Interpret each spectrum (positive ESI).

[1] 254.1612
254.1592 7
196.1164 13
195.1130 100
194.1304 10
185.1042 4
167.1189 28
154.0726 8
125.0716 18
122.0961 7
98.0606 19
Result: Tentatively Verpacamide A, NC(N)=NCCCC1NC(=O)C2CCCN2C1=O or a related isomer (C11H19N5O2, [M+H]+). It comes off at 0.3 min.
Peaks: 98.0606: C5H8NO+; 122.0961: C8H12N+; 125.0716: C6H9N2O+; 154.0726: C5H8N5O+; 195.1130: C10H15N2O2+; 254.1592: precursor
Chance of each structure for C11H19N5O2 [M+H]+: Verpacamide A, NC(N)=NCCCC1NC(=O)C2CCCN2C1=O, p=0.65; not listed, p=0.35

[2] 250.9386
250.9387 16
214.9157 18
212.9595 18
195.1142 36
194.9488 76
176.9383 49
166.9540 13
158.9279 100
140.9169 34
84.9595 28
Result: Reads as inorganic or metal-containing ion. It comes off at 0.3 min.

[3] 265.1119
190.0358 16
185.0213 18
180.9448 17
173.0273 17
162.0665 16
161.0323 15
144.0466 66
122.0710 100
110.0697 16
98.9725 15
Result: Ion formula probably C12H17N4OS+. Class: Diazines. It comes off at 0.4 min.
Peaks: 122.0710: C6H8N3+; 162.0665: C8H8N3O+

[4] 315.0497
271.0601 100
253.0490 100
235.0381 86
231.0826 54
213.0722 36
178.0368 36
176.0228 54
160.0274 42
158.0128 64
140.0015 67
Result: Ion formula C16H11O7+; adduct and structure open. A better scan would help confirm this. It comes off at 0.4 min.

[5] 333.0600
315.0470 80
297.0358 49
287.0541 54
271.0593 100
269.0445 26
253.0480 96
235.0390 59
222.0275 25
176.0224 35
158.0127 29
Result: Neutral losses: CH2O2 to 287.0541, CH2O2 + H2O to 269.0445. Ranked ion formulas (unconfirmed): C10H14N4O7P+, score 0.15. It comes off at 0.4 min.

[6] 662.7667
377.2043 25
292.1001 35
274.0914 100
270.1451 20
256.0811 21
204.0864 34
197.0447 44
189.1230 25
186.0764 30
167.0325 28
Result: No annotation. It comes off at 0.5 min.

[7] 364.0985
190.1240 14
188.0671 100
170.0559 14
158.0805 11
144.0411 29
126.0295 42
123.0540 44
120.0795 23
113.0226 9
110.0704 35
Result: Ion formula probably C12H18N3O10+. It comes off at 0.6 min.
Peaks: 110.0704: C5H8N3+; 113.0226: C5H5O3+; 126.0295: C4H4N3O2+; 144.0411: C4H6N3O3+; 158.0805: C7H12NO3+; 170.0559: C6H8N3O3+; 188.0671: C6H10N3O4+
Chance of each structure for C12H17N3O10 [M+H]+: O=C(O)C1OC(OCCn2c([N+](=O)[O-])cnc2CO)C(O)C(O)C1O, p=0.40; O=C(O)C1OC(OCc2ncc([N+](=O)[O-])n2CCO)C(O)C(O)C1O (in silico), p=0.03; not listed, p=0.57

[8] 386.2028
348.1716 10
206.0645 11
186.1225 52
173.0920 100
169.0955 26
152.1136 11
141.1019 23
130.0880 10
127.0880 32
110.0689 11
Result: Likely formula C16H27N5O6 ([M+H]+, ion C16H28N5O6+). A better scan would help confirm this. It comes off at 0.6 min.
Peaks: 141.1019: C7H13N2O+; 169.0955: C6H11N5O+•; 173.0920: C7H13N2O3+; 186.1225: C8H16N3O2+
Chance of each structure for C16H27N5O6 [M+H]+: CC(C)C(NC(=O)C(N)CC(N)=O)C(=O)N1CCCC1C(=O)NCC(=O)O (in silico), p=0.17; not listed, p=0.83

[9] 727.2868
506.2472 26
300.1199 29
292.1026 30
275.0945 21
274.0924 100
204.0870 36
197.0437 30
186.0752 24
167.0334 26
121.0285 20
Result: Ranked ion formulas (unconfirmed): C28H47N4O18+, score 0.12; C40H43N2O11+, score 0.09. It comes off at 0.6 min.

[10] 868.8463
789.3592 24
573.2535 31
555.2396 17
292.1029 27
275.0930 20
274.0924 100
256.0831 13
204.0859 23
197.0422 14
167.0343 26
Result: Unassigned. It comes off at 0.7 min.

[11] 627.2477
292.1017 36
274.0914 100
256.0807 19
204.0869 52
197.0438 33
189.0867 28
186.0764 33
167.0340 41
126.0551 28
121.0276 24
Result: Fragments with one fitting formula: 126.0551 C6H8NO2+. It comes off at 0.7 min.

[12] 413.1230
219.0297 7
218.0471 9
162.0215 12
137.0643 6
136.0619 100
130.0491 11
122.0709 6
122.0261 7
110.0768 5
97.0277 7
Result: Likely formula C15H20N6O6S ([M+H]+, ion C15H21N6O6S+). A better scan would help confirm this. It comes off at 0.7 min.
Peaks: 97.0277: C5H5O2+; 122.0261: C3H8NO2S+; 122.0709: C6H8N3+; 130.0491: C5H8NO3+; 136.0619: C5H6N5+; 162.0215: C5H8NO3S+
Chance of each structure for C15H20N6O6S [M+H]+: CC(=O)NC(CSCC1OC(n2cnc3c(N)ncnc32)C(O)C1O)C(=O)O (in silico), p=0.18; not listed, p=0.82

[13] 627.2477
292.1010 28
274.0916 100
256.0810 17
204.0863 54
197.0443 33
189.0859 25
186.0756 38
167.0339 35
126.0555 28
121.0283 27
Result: Fragments with one fitting formula: 126.0555 C6H8NO2+. It comes off at 0.7 min.

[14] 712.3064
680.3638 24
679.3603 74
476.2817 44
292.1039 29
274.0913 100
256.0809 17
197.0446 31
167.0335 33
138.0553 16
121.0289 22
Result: Fragments with one fitting formula: 138.0553 C7H8NO2+. It comes off at 0.8 min.

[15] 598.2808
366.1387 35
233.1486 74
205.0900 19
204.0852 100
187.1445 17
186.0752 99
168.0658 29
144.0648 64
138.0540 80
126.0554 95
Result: Likely formula C24H43N3O14 ([M+H]+, ion C24H44N3O14+). Class: Organooxygen compounds. It comes off at 0.8 min.
Peaks: 126.0554: C6H8NO2+; 138.0540: C7H8NO2+; 144.0648: C6H10NO3+; 168.0658: C8H10NO3+; 186.0752: C8H12NO4+; 187.1445: C9H19N2O2+; 233.1486: C10H21N2O4+; 366.1387: C14H24NO10+
Chance of each structure for C24H43N3O14 [M+H]+: CCC(C)C(NC(=O)C(N)C(C)OC1OC(CO)C(O)C(OC2OC(CO)C(O)C(O)C2O)C1NC(C)=O)C(=O)O (in silico), p=0.08; CC(=O)NC1C(OC(C)C(N)C(=O)NC(CC(C)C)C(=O)O)OC(CO)C(O)C1OC1OC(CO)C(O)C(O)C1O (in silico), p=0.04; not listed, p=0.88

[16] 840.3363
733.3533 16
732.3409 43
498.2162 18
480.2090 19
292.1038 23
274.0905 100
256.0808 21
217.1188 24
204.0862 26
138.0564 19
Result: Not annotated. It comes off at 0.8 min.

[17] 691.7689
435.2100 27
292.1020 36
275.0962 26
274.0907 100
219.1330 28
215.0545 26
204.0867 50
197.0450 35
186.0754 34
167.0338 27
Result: Unassigned. It comes off at 0.8 min.

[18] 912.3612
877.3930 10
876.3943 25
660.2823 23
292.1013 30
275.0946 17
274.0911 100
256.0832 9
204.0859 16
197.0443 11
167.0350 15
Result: Not annotated. It comes off at 0.8 min.

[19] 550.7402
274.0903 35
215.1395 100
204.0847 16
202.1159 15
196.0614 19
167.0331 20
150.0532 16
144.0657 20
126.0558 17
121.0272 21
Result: Fragments with one fitting formula: 144.0657 C6H10NO3+. It comes off at 0.9 min.

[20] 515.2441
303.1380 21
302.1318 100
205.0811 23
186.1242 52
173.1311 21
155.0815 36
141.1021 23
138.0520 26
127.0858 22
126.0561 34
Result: Likely formula C21H34N6O9 ([M+H]+, ion C21H35N6O9+). A better scan would help confirm this. It comes off at 1.0 min.
Peaks: 127.0858: C6H11N2O+; 141.1021: C7H13N2O+; 155.0815: C7H11N2O2+; 186.1242: C8H16N3O2+; 205.0811: C7H13N2O5+
Chance of each structure for C21H34N6O9 [M+H]+: CC(C)C(NC(=O)C(N)CC(N)=O)C(=O)N1CCCC1C(=O)NCC(=O)NC(CCC(=O)O)C(=O)O (in silico), p=0.17; not listed, p=0.83

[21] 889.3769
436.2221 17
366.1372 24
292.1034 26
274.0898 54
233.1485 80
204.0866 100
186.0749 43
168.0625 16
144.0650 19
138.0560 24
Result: Ion formula probably C35H61N4O22+. It comes off at 1.1 min.
Peaks: 144.0650: C6H10NO3+; 204.0866: C8H14NO5+; 233.1485: C10H21N2O4+; 292.1034: C11H18NO8+; 436.2221: C25H30N3O4+

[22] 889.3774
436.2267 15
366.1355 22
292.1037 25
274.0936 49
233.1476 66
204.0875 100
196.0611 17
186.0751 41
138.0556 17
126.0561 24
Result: Ion formula probably C35H61N4O22+. It comes off at 1.1 min.
Peaks: 138.0556: C7H8NO2+; 186.0751: C8H12NO4+; 196.0611: C9H10NO4+; 204.0875: C8H14NO5+; 274.0936: C14H14N2O4+•; 292.1037: C11H18NO8+; 366.1355: C9H24N3O12+

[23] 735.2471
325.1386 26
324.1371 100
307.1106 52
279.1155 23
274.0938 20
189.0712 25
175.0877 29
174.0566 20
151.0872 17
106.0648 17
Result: Ion formula probably C32H43N6O10S2+. Class: Carboxylic acids and derivatives. It comes off at 1.4 min.
Peaks: 106.0648: C7H8N+; 151.0872: C8H11N2O+
Chance of each structure for C16H21N3O5S [2M+H]+: CC1(C)SC(C(NC(=O)C(N)c2ccccc2)C(=O)O)NC1C(=O)O, p=0.30; not listed, p=0.70

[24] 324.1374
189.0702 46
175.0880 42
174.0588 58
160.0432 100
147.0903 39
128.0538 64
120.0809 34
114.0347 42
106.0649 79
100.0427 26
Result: Likely formula C15H21N3O3S ([M+H]+, ion C15H22N3O3S+). A better scan would help confirm this. It comes off at 1.5 min.
Peaks: 106.0649: C7H8N+; 120.0809: C8H10N+; 160.0432: C6H10NO2S+; 174.0588: C7H12NO2S+
Chance of each structure for C15H21N3O3S [M+H]+: CC1(C)SC(CNC(=O)C(N)c2ccccc2)NC1C(=O)O, p=0.28; CC1(C)SC(C(N)C(=O)NCc2ccccc2)NC1C(=O)O, p=0.07; not listed, p=0.65

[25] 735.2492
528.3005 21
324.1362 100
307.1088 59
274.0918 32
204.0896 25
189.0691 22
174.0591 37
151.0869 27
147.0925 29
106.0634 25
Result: Ion formula probably C32H43N6O10S2+. A better scan would help confirm this. It comes off at 1.5 min.
Peaks: 147.0925: C9H11N2+; 151.0869: C8H11N2O+; 174.0591: C7H12NO2S+; 204.0896: C11H12N2O2+•
Chance of each structure for C16H21N3O5S [2M+H]+: CC1(C)SC(C(NC(=O)C(N)c2ccccc2)C(=O)O)NC1C(=O)O, p=0.30; not listed, p=0.70

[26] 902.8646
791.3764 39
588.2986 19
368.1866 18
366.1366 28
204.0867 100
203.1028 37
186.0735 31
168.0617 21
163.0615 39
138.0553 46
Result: Fragments with one fitting formula: 138.0553 C7H8NO2+. It comes off at 1.5 min.

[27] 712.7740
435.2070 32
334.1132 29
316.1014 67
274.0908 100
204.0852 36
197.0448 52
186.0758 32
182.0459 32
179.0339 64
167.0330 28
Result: No annotation. It comes off at 1.6 min.

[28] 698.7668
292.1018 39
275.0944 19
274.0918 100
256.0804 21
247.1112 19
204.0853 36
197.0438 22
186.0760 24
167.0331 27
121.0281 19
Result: Not annotated. It comes off at 1.6 min.

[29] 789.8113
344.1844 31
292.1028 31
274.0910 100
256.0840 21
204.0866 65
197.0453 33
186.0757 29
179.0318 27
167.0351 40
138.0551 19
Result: Fragments with one fitting formula: 138.0551 C7H8NO2+. It comes off at 1.7 min.

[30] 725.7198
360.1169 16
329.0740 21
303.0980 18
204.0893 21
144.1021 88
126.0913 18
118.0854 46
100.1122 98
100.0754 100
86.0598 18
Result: Fragments with one fitting formula: 144.1021 C7H14NO2+, 126.0913 C7H12NO+, 118.0854 C5H12NO2+, 100.1122 C6H14N+, 86.0598 C4H8NO+. It comes off at 1.7 min.

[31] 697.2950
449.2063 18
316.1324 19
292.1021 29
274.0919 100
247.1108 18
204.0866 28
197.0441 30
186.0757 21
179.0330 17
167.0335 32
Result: Ranked ion formulas (unconfirmed): C29H50N2O15P+, score 0.08. It comes off at 1.7 min.

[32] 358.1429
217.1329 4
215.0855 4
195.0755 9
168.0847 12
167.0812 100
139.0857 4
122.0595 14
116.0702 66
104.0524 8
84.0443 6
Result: Likely formula C15H23N3O5S ([M+H]+, ion C15H24N3O5S+). It comes off at 1.9 min.
Peaks: 84.0443: C4H6NO+; 104.0524: C4H10NS+; 116.0702: C5H10NO2+; 122.0595: C7H8NO+; 167.0812: C8H11N2O2+; 195.0755: C9H11N2O3+; 215.0855: C9H15N2O2S+
Chance of each structure: CSCCC(NC(=O)C1CCC(=O)N1)C(=O)N1CCCC1C(=O)O as [M+H]+ (in silico), p=0.20; Glu-Met-Pro, CSCCC(NC(=O)C(N)CCC(=O)O)C(=O)N1CCCC1C(=O)O as [M+H-H2O]+, p=0.04; not listed, p=0.76

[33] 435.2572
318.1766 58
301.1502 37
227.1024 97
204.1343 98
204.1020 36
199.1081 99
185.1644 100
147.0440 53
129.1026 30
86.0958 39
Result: Fragments with one fitting formula: 129.1026 C6H13N2O+, 86.0958 C5H12N+. It comes off at 1.9 min.

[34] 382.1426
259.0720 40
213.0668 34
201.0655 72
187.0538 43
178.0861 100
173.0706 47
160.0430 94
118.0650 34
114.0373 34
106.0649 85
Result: Likely formula C17H23N3O5S ([M+H]+, ion C17H24N3O5S+). Class: Carboxylic acids and derivatives. A better scan would help confirm this. It comes off at 2.0 min.
Peaks: 106.0649: C7H8N+; 114.0373: C5H8NS+; 118.0650: C8H8N+; 160.0430: C6H10NO2S+; 173.0706: C10H9N2O+; 178.0861: C10H12NO2+; 201.0655: C11H9N2O2+; 259.0720: C13H11N2O4+

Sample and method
Source: Mus musculus
Instrument: impact
Sample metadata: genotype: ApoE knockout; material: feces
Title: ApoE-Knockout Mice Hypoxia Antibiotics
Accession: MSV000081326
